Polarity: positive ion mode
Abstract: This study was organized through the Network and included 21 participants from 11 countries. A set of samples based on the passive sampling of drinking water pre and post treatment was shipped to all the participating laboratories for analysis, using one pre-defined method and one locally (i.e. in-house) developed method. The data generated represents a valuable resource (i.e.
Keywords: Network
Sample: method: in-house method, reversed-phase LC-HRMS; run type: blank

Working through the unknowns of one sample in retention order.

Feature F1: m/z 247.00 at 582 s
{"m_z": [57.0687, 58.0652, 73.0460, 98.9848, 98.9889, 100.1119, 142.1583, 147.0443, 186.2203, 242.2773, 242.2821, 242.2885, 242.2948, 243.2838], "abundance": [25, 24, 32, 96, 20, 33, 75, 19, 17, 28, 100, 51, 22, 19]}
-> Formula: undetermined. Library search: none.

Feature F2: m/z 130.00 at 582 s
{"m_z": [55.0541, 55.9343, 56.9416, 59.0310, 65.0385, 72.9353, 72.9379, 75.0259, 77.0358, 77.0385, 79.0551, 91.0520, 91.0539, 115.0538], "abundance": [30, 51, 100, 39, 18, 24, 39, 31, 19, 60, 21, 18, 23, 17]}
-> Formula: undetermined. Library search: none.

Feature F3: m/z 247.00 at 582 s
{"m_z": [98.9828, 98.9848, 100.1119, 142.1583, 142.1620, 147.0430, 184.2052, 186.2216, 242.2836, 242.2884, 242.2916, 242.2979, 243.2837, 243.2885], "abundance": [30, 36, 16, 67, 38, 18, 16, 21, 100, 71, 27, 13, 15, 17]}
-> Formula: undetermined. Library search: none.

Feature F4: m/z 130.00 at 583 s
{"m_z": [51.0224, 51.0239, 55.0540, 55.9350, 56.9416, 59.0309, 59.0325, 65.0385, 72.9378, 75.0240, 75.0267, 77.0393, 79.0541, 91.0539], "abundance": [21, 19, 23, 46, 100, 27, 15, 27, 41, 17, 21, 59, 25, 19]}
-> Formula: undetermined. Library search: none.

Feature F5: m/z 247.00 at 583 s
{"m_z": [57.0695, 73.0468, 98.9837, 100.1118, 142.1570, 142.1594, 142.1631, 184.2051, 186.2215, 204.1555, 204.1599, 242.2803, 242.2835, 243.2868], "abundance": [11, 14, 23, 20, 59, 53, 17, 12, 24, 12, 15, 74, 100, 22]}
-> Formula: undetermined. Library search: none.

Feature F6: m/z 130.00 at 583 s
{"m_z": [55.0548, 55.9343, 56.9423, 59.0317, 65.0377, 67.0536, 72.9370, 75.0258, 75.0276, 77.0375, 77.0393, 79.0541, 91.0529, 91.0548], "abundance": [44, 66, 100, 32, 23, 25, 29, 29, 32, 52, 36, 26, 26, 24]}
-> Formula: undetermined. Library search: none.

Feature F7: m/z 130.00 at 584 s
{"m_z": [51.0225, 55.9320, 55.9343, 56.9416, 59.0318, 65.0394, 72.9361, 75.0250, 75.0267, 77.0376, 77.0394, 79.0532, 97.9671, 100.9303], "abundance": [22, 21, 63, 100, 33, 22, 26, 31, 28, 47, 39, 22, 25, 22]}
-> Formula: undetermined. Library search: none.

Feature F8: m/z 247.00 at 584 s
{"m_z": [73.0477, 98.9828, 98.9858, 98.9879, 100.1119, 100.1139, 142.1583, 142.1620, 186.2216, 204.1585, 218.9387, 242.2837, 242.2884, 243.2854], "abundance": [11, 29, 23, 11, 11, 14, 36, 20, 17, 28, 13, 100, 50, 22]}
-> Formula: undetermined. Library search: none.

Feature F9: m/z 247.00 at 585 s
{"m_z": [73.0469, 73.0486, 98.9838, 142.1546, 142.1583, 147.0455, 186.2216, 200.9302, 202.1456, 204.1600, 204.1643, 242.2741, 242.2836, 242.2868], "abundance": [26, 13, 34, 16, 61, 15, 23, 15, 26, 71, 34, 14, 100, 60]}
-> Formula: undetermined. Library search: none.

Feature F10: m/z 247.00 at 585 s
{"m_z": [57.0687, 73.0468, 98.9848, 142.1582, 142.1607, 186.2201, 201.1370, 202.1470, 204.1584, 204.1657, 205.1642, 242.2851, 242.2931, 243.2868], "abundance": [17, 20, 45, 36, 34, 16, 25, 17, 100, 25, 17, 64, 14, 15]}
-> Formula: undetermined. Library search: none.

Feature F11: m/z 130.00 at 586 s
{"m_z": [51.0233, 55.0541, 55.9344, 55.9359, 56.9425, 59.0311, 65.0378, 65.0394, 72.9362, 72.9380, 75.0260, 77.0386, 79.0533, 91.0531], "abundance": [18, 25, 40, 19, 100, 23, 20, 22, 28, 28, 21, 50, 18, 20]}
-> Formula: undetermined. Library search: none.

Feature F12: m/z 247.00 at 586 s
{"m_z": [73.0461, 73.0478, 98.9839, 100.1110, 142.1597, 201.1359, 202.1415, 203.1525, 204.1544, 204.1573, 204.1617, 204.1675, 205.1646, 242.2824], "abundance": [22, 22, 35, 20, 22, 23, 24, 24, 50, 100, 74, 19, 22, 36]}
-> Formula: undetermined. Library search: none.

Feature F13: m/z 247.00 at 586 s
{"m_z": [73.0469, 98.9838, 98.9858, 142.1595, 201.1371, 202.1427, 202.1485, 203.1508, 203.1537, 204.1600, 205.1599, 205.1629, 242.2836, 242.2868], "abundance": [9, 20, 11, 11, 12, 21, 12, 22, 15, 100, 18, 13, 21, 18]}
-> Formula: undetermined. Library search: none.

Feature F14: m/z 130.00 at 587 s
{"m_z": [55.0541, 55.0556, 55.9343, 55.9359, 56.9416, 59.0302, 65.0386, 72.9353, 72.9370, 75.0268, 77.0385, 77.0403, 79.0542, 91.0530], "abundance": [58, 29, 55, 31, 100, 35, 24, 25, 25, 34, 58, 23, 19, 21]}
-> Formula: undetermined. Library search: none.

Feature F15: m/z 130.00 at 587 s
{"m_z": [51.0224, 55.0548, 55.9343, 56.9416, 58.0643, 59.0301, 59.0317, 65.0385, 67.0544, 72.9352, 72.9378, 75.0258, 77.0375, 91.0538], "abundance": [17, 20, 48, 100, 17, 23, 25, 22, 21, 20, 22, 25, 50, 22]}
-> Formula: undetermined. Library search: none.

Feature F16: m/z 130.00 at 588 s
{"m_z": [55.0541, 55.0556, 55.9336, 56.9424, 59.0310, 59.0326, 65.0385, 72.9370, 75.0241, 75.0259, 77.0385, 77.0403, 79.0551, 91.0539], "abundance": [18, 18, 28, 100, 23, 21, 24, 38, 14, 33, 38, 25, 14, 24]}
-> Formula: undetermined. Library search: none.

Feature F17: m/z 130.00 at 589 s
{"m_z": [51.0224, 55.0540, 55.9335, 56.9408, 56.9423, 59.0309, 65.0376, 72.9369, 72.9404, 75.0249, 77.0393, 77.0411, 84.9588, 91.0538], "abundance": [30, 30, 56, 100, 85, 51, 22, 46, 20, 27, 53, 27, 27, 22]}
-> Formula: undetermined. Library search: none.

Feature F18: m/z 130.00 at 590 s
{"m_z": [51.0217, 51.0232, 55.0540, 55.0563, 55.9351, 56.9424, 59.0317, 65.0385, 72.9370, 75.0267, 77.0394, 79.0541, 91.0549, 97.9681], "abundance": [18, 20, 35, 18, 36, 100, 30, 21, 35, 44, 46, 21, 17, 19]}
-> Formula: undetermined. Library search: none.

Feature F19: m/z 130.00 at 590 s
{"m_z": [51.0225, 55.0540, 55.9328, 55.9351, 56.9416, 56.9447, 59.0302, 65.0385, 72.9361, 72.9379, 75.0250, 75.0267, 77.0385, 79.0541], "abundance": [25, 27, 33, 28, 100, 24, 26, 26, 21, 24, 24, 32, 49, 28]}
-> Formula: undetermined. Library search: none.

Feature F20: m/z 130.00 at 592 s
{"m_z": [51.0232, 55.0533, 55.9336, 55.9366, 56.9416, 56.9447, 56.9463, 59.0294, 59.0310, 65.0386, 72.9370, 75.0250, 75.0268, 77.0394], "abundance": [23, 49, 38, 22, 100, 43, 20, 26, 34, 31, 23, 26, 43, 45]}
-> Formula: undetermined. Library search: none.

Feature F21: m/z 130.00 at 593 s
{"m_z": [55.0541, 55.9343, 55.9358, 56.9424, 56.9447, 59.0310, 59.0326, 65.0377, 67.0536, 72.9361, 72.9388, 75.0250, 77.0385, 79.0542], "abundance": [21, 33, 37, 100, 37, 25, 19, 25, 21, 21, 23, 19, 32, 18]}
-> Formula: undetermined. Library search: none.

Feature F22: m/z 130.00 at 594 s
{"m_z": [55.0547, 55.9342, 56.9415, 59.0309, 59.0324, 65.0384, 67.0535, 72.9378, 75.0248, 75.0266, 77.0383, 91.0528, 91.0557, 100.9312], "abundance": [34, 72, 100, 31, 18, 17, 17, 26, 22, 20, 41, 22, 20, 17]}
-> Formula: undetermined. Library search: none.

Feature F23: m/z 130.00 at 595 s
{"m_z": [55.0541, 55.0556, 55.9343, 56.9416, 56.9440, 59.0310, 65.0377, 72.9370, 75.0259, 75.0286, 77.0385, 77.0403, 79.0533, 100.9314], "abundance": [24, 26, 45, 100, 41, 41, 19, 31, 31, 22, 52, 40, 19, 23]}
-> Formula: undetermined. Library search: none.

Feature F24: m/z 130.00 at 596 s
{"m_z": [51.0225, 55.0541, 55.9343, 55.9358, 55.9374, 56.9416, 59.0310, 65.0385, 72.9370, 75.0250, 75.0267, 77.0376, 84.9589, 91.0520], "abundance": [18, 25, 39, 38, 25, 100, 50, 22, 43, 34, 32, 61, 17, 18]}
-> Formula: undetermined. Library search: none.

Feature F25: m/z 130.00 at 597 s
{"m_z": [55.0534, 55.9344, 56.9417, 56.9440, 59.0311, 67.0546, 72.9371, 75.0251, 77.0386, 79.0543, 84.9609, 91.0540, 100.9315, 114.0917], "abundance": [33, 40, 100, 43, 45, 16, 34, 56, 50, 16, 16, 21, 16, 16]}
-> Formula: undetermined. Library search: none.

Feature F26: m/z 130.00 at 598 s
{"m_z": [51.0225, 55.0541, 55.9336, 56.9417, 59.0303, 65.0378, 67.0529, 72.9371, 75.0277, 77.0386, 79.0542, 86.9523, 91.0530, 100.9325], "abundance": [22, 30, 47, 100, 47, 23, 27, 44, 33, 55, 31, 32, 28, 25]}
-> Formula: undetermined. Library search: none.

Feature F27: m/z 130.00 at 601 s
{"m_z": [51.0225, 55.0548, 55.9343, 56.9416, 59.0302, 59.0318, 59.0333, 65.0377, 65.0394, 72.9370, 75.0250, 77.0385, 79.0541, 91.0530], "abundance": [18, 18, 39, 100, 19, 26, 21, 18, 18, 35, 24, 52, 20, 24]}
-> Formula: undetermined. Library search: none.

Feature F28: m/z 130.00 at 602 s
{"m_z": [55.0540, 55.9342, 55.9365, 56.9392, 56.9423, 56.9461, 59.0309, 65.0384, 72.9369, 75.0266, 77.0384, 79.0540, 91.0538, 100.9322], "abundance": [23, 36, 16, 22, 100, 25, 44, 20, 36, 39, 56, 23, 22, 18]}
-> Formula: undetermined. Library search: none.

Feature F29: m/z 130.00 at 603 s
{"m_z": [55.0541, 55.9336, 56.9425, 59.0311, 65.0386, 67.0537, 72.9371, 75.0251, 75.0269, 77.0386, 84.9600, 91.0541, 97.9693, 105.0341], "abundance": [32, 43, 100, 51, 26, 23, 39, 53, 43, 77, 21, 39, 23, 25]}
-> Formula: undetermined. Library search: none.
